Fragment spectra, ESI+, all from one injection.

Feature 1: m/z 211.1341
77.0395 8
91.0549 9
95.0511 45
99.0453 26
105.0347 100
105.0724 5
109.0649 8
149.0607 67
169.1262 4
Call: C12H19O3+; most likely C12H18O3 as [M+H]+. No structure assigned. This scan alone may not settle the call. Elutes at 2.6 min.
Peak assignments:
- m/z 77.0395 C6H5+
- m/z 91.0549 C7H7+
- m/z 95.0511 C6H7O+
- m/z 99.0453 C5H7O2+
- m/z 105.0347 C7H5O+
- m/z 109.0649 C7H9O+
- m/z 149.0607 C9H9O2+ loss of C3H10O

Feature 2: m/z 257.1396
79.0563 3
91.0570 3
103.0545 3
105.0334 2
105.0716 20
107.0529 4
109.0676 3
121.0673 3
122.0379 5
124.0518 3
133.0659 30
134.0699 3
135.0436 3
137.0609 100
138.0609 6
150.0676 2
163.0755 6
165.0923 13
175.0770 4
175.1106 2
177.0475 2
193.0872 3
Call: [M+H]+ of C13H20O5; best candidate, uncertain: 2-[4-(3-Hydroxypropyl)-2-methoxyphenoxy]-1,3-propanediol, COc1cc(CCCO)ccc1OC(CO)CO. Elutes at 2.6 min.
Ranked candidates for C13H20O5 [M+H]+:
- 2-[4-(3-Hydroxypropyl)-2-methoxyphenoxy]-1,3-propanediol, COc1cc(CCCO)ccc1OC(CO)CO (62%)
- none of these (38%)
Peak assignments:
- m/z 105.0716 C8H9+
- m/z 133.0659 C9H9O+
- m/z 137.0609 C8H9O2+
- m/z 163.0755 C10H11O2+ loss of C3H10O3
- m/z 165.0923 C10H13O2+ loss of C3H8O3

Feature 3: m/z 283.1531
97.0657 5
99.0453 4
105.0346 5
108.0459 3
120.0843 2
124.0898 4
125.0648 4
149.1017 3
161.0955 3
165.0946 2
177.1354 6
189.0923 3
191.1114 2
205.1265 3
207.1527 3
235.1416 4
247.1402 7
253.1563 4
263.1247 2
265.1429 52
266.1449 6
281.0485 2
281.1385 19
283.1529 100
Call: Tentative composition C15H23O5+. Elutes at 2.8 min.
Ranked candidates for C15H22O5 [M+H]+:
- artemisinin, CC1CCC2C(C)C(=O)OC3OC4(C)CCC1C32OO4 (19%)
- C=C1C(O)OC2OC3(C)CCC4C(C)CCC1C24OO3 (6%)
- none of these (75%)
Peak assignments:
- m/z 97.0657 C6H9O+
- m/z 99.0453 C5H7O2+
- m/z 105.0346 C7H5O+
- m/z 161.0955 C11H13O+
- m/z 189.0923 C12H13O2+ loss of C3H10O3
- m/z 265.1429 C15H21O4+ loss of H2O
- m/z 283.1529 C15H23O5+ precursor

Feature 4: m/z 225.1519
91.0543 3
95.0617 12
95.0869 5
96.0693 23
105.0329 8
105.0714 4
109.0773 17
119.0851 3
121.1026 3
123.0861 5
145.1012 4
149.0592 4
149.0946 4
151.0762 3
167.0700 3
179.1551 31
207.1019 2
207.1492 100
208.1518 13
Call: Fragments with one fitting formula: 95.0869 C7H11+. Formula: undetermined. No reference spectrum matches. Elutes at 2.8 min.

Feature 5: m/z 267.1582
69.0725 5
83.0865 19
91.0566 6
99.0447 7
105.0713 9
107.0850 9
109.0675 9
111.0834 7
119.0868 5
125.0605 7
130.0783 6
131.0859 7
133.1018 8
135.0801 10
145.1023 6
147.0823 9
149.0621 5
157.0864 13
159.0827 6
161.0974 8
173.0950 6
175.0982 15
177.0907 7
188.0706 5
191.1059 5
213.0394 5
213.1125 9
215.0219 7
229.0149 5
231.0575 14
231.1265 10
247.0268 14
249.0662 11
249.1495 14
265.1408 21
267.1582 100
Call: C15H23O4+; most likely C15H22O4 as [M+H]+. No structure assigned. Elutes at 3.0 min.
Ranked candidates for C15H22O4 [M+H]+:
- CC1=COC2OC3(C)CCC4C(C)CCC1C24OO3 (38%)
- none of these (62%)
Peak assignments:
- m/z 83.0865 C6H11+
- m/z 99.0447 C5H7O2+
- m/z 105.0713 C8H9+
- m/z 107.0850 C8H11+
- m/z 119.0868 C9H11+
- m/z 125.0605 C7H9O2+
- m/z 131.0859 C10H11+
- m/z 133.1018 C10H13+
- m/z 135.0801 C9H11O+
- m/z 145.1023 C11H13+
- m/z 147.0823 C10H11O+
- m/z 149.0621 C9H9O2+
- m/z 157.0864 C8H13O3+
- m/z 161.0974 C11H13O+
- m/z 173.0950 C12H13O+ loss of C3H10O3
- m/z 175.0982 C8H15O4+ loss of C7H8
- m/z 177.0907 C11H13O2+ loss of C4H10O2
- m/z 191.1059 C12H15O2+ loss of C3H8O2
- m/z 213.1125 C11H17O4+ loss of C4H6
- m/z 249.1495 C15H21O3+ loss of H2O
- m/z 267.1582 C15H23O4+ precursor

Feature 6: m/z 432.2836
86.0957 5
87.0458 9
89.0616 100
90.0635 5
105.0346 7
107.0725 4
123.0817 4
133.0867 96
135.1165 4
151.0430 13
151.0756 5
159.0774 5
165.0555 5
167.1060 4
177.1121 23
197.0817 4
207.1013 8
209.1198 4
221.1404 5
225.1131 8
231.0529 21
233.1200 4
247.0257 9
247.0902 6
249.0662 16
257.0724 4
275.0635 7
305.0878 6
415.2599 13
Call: [M+NH4]+ of C18H38O10, probably Nonaethylene glycol, OCCOCCOCCOCCOCCOCCOCCOCCOCCO. Class: Organooxygen compounds. Elutes at 3.0 min.
Ranked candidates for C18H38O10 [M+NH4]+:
- Nonaethylene glycol, OCCOCCOCCOCCOCCOCCOCCOCCOCCO (85%)
- none of these (15%)
Peak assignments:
- m/z 87.0458 C4H7O2+
- m/z 89.0616 C4H9O2+ (*CCOCCO)
- m/z 105.0346 C7H5O+
- m/z 107.0725 C4H11O3+ (*OCCOCCO)
- m/z 123.0817 C8H11O+
- m/z 133.0867 C6H13O3+ (*CCOCCOCCO)
- m/z 135.1165 C10H15+
- m/z 151.0756 C9H11O2+
- m/z 165.0555 C9H9O3+
- m/z 167.1060 C10H15O2+
- m/z 177.1121 C8H17O4+ (*CCOCCOCCOCCO)
- m/z 197.0817 C10H13O4+
- m/z 207.1013 C12H15O3+
- m/z 209.1198 C12H17O3+
- m/z 221.1404 C10H21O5+ (*CCOCCOCCOCCOCCO)
- m/z 225.1131 C12H17O4+
- m/z 233.1200 C14H17O3+
- m/z 415.2599 C18H39O10+ loss of NH3

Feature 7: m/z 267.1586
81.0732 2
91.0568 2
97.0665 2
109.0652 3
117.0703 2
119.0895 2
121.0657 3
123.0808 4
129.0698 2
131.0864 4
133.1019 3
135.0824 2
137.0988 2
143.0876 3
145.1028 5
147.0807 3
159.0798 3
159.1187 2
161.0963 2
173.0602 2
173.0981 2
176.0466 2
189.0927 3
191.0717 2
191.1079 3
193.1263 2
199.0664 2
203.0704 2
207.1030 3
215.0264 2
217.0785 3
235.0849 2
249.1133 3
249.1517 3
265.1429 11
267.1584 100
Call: Ion formula C15H23O4+; adduct and structure open. Elutes at 3.0 min.
Peak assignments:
- m/z 97.0665 C6H9O+
- m/z 109.0652 C7H9O+
- m/z 117.0703 C9H9+
- m/z 121.0657 C8H9O+
- m/z 123.0808 C8H11O+
- m/z 129.0698 C10H9+
- m/z 131.0864 C10H11+
- m/z 133.1019 C10H13+
- m/z 135.0824 C9H11O+
- m/z 143.0876 C11H11+
- m/z 145.1028 C11H13+
- m/z 147.0807 C10H11O+
- m/z 159.1187 C12H15+
- m/z 161.0963 C11H13O+
- m/z 173.0981 C12H13O+ loss of C3H10O3
- m/z 189.0927 C12H13O2+ loss of C3H10O2
- m/z 191.1079 C12H15O2+ loss of C3H8O2
- m/z 207.1030 C12H15O3+ loss of C3H8O
- m/z 249.1517 C15H21O3+ loss of H2O
- m/z 267.1584 C15H23O4+ precursor

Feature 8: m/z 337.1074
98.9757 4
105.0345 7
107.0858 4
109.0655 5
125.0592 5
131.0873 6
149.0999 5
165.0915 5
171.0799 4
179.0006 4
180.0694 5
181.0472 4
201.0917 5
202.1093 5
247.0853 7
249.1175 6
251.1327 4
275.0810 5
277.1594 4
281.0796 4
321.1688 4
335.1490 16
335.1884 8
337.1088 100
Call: Ion formula C18H18NaO5+; adduct and structure open. This scan alone may not settle the call. Elutes at 3.2 min.

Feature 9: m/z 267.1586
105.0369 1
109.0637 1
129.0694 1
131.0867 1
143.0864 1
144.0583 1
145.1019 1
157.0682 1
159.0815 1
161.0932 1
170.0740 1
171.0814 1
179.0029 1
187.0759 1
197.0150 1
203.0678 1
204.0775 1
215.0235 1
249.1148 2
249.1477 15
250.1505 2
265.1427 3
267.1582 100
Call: C13H24NaO4+; most likely C13H24O4 as [M+Na]+. No structure assigned. Elutes at 3.3 min.
Ranked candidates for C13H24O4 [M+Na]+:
- Brassylic acid, O=C(O)CCCCCCCCCCCC(=O)O (28%)
- none of these (72%)
Peak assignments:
- m/z 131.0867 C10H11+
- m/z 249.1477 C13H22NaO3+ loss of H2O
- m/z 267.1582 C13H24NaO4+ precursor

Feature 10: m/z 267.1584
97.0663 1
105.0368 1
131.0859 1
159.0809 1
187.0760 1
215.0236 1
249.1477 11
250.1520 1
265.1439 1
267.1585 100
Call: Tentatively Brassylic acid, O=C(O)CCCCCCCCCCCC(=O)O or a related isomer (C13H24O4, [M+Na]+). Elutes at 3.4 min.
Ranked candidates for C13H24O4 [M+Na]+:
- Brassylic acid, O=C(O)CCCCCCCCCCCC(=O)O (37%)
- none of these (63%)
Peak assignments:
- m/z 97.0663 C6H9O+
- m/z 131.0859 C10H11+
- m/z 249.1477 C13H22NaO3+ loss of H2O
- m/z 267.1585 C13H24NaO4+ precursor

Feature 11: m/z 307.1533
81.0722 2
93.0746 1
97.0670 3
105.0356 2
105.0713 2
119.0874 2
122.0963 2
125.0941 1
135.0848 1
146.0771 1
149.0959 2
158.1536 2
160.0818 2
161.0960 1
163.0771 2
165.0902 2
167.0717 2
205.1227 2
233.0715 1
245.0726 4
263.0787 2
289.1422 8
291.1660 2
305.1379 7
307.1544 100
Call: Tentative composition C17H23O5+. This scan alone may not settle the call. Elutes at 3.5 min.

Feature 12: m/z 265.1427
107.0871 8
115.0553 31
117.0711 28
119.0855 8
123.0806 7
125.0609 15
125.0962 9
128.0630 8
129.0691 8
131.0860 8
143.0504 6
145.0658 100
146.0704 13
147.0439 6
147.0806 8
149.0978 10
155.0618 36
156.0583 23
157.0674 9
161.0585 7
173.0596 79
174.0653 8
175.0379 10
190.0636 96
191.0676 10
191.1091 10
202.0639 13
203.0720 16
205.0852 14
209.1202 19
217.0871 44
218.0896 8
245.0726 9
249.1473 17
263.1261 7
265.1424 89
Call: Tentative composition C13H22NaO4+. This scan alone may not settle the call. Elutes at 3.5 min.

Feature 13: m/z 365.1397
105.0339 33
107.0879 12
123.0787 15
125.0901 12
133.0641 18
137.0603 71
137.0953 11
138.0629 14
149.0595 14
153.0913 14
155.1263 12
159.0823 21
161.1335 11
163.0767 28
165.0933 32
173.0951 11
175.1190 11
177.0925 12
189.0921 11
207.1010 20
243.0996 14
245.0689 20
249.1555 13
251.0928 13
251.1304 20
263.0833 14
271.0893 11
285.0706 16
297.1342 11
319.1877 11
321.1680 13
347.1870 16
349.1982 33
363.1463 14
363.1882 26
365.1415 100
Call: [M+Na]+ of C20H22O5; best candidate, uncertain: Di(propylene glycol) dibenzoate, CC(COCC(C)OC(=O)c1ccccc1)OC(=O)c1ccccc1. This scan alone may not settle the call. Elutes at 3.6 min.
Ranked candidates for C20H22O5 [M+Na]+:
- Di(propylene glycol) dibenzoate, CC(COCC(C)OC(=O)c1ccccc1)OC(=O)c1ccccc1 (57%)
- 2-(2-benzoyloxypropoxy)propyl benzoate, CC(COC(=O)c1ccccc1)OCC(C)OC(=O)c1ccccc1 (6%)
- none of these (37%)
Peak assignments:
- m/z 105.0339 C7H5O+
- m/z 107.0879 C8H11+
- m/z 123.0787 C6H12NaO+
- m/z 137.0603 C8H9O2+
- m/z 153.0913 C9H13O2+
- m/z 159.0823 C11H11O+
- m/z 161.1335 C12H17+
- m/z 163.0767 C10H11O2+
- m/z 165.0933 C10H13O2+
- m/z 177.0925 C11H13O2+
- m/z 189.0921 C12H13O2+
- m/z 243.0996 C13H16NaO3+
- m/z 251.1304 C14H19O4+
- m/z 365.1415 C20H22NaO5+ precursor

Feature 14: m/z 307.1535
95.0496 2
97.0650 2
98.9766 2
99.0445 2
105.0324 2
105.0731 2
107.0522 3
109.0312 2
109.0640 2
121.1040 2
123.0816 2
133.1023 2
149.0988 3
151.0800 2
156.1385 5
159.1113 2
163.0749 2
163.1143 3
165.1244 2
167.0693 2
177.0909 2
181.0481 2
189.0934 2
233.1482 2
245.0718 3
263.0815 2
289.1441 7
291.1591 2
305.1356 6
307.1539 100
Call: Tentative composition C17H23O5+. Elutes at 3.6 min.

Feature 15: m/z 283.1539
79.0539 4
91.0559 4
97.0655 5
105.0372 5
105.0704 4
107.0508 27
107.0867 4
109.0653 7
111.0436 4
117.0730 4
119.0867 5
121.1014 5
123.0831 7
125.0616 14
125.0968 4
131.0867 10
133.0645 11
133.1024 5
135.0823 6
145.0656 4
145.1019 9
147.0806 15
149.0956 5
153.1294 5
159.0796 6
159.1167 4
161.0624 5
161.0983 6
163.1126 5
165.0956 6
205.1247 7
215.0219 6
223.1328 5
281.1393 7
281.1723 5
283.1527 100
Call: C15H23O5+; most likely C15H22O5 as [M+H]+. No structure assigned. This scan alone may not settle the call. Elutes at 3.7 min.
Peak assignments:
- m/z 79.0539 C6H7+
- m/z 91.0559 C7H7+
- m/z 97.0655 C6H9O+
- m/z 105.0704 C8H9+
- m/z 107.0508 C7H7O+
- m/z 107.0867 C8H11+
- m/z 109.0653 C7H9O+
- m/z 111.0436 C6H7O2+
- m/z 119.0867 C9H11+
- m/z 121.1014 C9H13+
- m/z 125.0616 C7H9O2+
- m/z 125.0968 C8H13O+
- m/z 131.0867 C10H11+
- m/z 133.0645 C9H9O+
- m/z 133.1024 C10H13+
- m/z 135.0823 C9H11O+
- m/z 145.0656 C10H9O+
- m/z 145.1019 C11H13+
- m/z 147.0806 C10H11O+
- m/z 149.0956 C10H13O+
- m/z 153.1294 C10H17O+
- m/z 159.1167 C12H15+
- m/z 161.0983 C11H13O+
- m/z 163.1126 C11H15O+
- m/z 205.1247 C13H17O2+ loss of C2H6O3
- m/z 223.1328 C13H19O3+ loss of C2H4O2
- m/z 283.1527 C15H23O5+ precursor

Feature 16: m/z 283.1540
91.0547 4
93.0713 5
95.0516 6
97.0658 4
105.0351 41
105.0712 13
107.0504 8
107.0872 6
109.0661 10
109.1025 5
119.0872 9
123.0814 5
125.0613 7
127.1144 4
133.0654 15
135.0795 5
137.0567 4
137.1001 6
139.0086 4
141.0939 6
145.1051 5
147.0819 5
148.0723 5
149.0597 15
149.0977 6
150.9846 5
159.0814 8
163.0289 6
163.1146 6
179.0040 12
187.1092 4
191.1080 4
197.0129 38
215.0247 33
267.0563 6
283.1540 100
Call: Tentative composition C15H23O5+. Elutes at 3.7 min.
Peak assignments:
- m/z 91.0547 C7H7+
- m/z 93.0713 C7H9+
- m/z 97.0658 C6H9O+
- m/z 105.0351 C7H5O+
- m/z 105.0712 C8H9+
- m/z 107.0504 C7H7O+
- m/z 107.0872 C8H11+
- m/z 109.0661 C7H9O+
- m/z 109.1025 C8H13+
- m/z 119.0872 C9H11+
- m/z 123.0814 C8H11O+
- m/z 125.0613 C7H9O2+
- m/z 133.0654 C9H9O+
- m/z 135.0795 C9H11O+
- m/z 147.0819 C10H11O+
- m/z 149.0597 C9H9O2+
- m/z 149.0977 C10H13O+
- m/z 191.1080 C12H15O2+ loss of C3H8O3
- m/z 283.1540 C15H23O5+ precursor

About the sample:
Sample origin: Homo sapiens
Instrument: maXis
Preparation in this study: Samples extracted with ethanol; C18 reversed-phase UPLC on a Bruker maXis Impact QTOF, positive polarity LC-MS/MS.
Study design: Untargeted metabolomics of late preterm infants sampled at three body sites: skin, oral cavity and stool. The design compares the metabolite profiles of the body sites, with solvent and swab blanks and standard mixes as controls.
Material: oral cavity swab
Method: C18 RP-UPLC maXis Impact positive mode
Clinical group: healthy late preterm infant
Keywords: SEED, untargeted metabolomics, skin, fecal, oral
